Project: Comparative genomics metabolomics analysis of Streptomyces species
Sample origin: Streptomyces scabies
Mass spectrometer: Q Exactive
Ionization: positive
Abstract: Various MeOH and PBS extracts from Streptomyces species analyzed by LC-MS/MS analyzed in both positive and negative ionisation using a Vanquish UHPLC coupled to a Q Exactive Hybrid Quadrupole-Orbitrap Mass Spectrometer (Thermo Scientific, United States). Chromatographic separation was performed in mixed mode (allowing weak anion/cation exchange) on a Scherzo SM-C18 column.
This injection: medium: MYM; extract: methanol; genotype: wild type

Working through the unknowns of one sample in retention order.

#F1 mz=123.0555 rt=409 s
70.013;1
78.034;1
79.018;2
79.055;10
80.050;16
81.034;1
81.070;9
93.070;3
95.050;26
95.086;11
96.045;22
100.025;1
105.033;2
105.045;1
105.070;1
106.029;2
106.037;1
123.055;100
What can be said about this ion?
Losses from the precursor: HCN to 96.045, HNCO to 80.050. Fragments: 106.029 C6H4NO+, 96.045 C5H6NO+, 80.050 C5H6N+, 79.018 C5H3O+. Ion formula C6H7N2O+; adduct and structure open.

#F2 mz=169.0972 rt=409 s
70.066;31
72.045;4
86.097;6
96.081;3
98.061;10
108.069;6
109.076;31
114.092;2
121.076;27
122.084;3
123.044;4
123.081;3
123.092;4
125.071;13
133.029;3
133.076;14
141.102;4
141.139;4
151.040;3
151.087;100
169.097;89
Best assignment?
Losses from the precursor: H2O to 151.087, 2 H2O to 133.076, C2H4O2 to 109.076. Fragment formulas: 151.087 C8H11N2O+, 109.076 C6H9N2+. Tentatively Cyclo(-Ala-Pro), CC1N=C(O)C2CCCN2C1=O (C8H12N2O2, [M+H]+).
Ranked candidates for C8H12N2O2 [M+H]+: Cyclo(-Ala-Pro), CC1N=C(O)C2CCCN2C1=O, p=0.53; N-ethenyl-N-[2-[ethenyl(formyl)amino]ethyl]formamide, C=CN(C=O)CCN(C=C)C=O, p=0.03; 3-[2-[[(Z)-3-oxoprop-1-enyl]amino]ethylamino]prop-2-enal, O=CC=CNCCNC=CC=O, p=0.03; something else, p=0.41

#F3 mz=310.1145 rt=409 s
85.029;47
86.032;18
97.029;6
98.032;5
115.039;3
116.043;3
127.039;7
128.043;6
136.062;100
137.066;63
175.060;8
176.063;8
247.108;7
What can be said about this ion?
Tentatively CC(=O)OC1C(CO)OC(n2cnc3c(N)ncnc32)C1O or a related isomer (C12H15N5O5, [M+H]+).
Ranked candidates for C12H15N5O5 [M+H]+: CC(=O)OC1C(O)C(CO)OC1n1cnc2c(N)ncnc21, p=0.17; CC(=O)OC1C(CO)OC(n2cnc3c(N)ncnc32)C1O, p=0.14; something else, p=0.69

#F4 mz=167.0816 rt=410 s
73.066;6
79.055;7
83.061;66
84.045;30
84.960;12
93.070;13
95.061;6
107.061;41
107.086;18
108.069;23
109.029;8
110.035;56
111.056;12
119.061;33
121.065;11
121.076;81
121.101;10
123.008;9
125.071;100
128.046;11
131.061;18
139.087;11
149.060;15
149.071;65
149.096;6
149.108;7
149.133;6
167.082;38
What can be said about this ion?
Losses from the precursor: H2O to 149.071, C2H2O to 125.071, CH2O2 to 121.076, C2H4O2 to 107.061. Ion C8H11N2O2+, likely [M+H]+ of C8H10N2O2; structure open.

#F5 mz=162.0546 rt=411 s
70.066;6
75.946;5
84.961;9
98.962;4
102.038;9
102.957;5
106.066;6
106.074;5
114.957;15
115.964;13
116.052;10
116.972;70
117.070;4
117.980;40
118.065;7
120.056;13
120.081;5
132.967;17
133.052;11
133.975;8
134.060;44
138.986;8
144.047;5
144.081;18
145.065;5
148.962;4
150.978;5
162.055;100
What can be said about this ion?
Losses from the precursor: CO to 134.060. Peaks explained: 134.060 C8H8NO+, 118.065 C8H8N+. Tentative composition C9H8NO2+.

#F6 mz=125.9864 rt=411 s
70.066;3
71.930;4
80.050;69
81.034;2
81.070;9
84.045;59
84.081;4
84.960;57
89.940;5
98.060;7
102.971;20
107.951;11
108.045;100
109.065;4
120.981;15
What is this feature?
Likely inorganic or metal-containing ion. This scan alone may not settle the call.

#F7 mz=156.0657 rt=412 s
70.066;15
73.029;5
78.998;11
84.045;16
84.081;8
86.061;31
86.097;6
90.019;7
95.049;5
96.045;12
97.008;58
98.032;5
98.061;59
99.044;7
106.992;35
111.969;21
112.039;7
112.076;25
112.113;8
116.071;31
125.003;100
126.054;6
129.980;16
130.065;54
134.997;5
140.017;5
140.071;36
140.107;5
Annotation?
Losses from the precursor: CO2 to 112.076, C2H4O2 to 96.045, C3H2O3 to 70.066. Ion formula C7H10NO3+; adduct and structure open. Some main peaks are unassigned, so the spectrum may be mixed.

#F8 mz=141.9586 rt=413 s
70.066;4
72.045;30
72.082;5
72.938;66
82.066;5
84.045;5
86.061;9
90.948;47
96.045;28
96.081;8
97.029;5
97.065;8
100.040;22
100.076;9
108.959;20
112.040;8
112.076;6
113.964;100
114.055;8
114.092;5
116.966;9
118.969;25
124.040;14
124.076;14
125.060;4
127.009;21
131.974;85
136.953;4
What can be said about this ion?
Likely inorganic or metal-containing ion.

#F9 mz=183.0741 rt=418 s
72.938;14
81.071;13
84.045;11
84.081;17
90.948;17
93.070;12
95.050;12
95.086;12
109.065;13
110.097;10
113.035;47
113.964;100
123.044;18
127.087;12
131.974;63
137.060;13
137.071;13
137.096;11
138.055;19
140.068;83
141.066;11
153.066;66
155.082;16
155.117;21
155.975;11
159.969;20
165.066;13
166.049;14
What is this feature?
Losses from the precursor: HNCO to 140.068. Low-mass fragments fit 141.066 C6H9N2O2+, 127.087 C6H11N2O+, 113.035 C4H5N2O2+, 84.081 C5H10N+, 84.045 C4H6NO+. Possible markers: 84.081 (lysine or pipecolate immonium). Formula: undetermined. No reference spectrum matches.

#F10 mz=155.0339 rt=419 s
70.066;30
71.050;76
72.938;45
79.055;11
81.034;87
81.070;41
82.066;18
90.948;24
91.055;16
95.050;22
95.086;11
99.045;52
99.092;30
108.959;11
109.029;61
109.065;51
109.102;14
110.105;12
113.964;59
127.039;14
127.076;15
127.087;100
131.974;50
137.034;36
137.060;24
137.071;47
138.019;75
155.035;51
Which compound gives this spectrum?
Losses from the precursor: CO to 127.039, CH2O2 to 109.029, C2H2O3 to 81.034. Low-mass fragments fit 127.039 C6H7O3+, 109.029 C6H5O2+, 99.045 C5H7O2+, 95.050 C6H7O+, 79.055 C6H7+. Formula: undetermined. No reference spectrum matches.

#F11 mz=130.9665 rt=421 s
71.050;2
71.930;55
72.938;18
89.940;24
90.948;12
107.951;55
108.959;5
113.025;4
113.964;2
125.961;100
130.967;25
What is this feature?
Likely inorganic or metal-containing ion.

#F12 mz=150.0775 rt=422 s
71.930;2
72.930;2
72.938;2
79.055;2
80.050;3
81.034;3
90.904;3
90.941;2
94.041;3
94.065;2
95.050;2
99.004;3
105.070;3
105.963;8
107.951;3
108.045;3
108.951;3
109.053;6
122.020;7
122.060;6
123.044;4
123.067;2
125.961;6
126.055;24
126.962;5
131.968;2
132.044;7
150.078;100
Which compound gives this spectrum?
Tentative composition C6H8N5+. This scan alone may not settle the call.

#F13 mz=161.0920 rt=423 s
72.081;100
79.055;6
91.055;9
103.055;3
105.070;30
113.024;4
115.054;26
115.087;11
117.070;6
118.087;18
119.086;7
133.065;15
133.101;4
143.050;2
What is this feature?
Losses from the precursor: HNCO to 118.087, CH2O2 to 115.087. Tentatively N-carbamoyl-valine, CC(C)C(NC(N)=O)C(=O)O (C6H12N2O3, [M+H]+).
Ranked candidates for C6H12N2O3 [M+H]+: N-carbamoyl-valine, CC(C)C(NC(N)=O)C(=O)O, p=0.62; something else, p=0.38

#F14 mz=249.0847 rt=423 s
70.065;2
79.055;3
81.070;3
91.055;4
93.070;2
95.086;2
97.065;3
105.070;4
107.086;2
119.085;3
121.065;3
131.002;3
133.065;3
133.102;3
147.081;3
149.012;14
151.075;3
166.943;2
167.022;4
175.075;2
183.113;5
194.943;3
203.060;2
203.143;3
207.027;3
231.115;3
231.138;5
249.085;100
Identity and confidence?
Tentative composition C10H14N2NaO4+. Another ion of the same compound would help confirm this.

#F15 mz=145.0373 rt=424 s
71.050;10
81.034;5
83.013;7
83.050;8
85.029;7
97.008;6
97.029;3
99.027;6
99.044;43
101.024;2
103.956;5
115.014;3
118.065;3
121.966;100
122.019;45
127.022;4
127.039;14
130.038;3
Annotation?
Ion formula C6H6N2NaO+; adduct and structure open. Another ion of the same compound would help confirm this. Some main peaks are unassigned, so the spectrum may be mixed.

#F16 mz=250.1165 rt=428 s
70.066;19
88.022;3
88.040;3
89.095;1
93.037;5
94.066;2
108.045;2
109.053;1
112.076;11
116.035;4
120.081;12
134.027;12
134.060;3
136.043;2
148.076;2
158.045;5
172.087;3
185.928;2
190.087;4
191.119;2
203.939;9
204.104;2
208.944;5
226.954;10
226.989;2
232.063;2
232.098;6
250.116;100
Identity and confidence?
Ion C10H17N3NaO3+, likely [M+Na]+ of C10H17N3O3; structure open. Another ion of the same compound would help confirm this.

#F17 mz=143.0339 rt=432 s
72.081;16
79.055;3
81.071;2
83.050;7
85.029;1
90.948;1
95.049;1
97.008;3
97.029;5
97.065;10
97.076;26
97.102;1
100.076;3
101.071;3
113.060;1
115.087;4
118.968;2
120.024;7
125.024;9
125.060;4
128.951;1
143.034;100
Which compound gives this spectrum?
Losses from the precursor: H2O to 125.024, CH2O2 to 97.029. Ion C6H7O4+, likely [M+H]+ of C6H6O4; structure open.

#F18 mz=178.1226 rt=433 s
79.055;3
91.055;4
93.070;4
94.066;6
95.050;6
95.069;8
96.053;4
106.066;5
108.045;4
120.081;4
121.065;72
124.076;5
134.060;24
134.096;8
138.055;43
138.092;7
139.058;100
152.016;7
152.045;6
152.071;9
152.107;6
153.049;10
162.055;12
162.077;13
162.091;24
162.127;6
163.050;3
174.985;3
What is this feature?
Tentative composition C11H16NO+. Some main peaks are unassigned, so the spectrum may be mixed.

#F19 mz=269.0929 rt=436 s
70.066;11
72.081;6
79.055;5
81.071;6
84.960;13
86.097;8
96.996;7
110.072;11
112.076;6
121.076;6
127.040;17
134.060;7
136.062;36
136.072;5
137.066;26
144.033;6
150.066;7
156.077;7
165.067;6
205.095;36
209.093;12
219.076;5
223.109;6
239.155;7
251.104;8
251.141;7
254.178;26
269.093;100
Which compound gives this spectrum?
Tentative composition C10H18N2NaO3S+. Another ion of the same compound would help confirm this.
